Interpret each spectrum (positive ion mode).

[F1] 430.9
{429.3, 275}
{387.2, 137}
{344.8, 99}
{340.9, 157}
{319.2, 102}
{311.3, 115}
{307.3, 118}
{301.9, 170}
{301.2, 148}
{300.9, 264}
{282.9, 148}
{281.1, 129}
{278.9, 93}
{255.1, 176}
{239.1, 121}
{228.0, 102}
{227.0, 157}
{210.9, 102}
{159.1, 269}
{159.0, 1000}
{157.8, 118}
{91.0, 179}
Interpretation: Likely inorganic or metal-containing ion. RT 9.4 min.

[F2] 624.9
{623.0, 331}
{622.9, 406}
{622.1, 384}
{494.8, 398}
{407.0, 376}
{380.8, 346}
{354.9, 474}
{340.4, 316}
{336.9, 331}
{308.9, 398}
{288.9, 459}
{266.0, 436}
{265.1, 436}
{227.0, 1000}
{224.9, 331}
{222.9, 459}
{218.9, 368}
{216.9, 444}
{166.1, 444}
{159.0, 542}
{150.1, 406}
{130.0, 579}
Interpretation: Likely inorganic or metal-containing ion. RT 9.4 min.

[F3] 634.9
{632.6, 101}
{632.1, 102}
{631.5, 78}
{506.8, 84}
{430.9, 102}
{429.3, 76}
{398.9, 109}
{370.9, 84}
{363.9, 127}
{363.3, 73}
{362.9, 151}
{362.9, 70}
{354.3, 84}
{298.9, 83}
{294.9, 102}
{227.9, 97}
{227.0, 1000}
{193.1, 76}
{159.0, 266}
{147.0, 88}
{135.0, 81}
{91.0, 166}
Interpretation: Likely inorganic or metal-containing ion. RT 9.6 min.
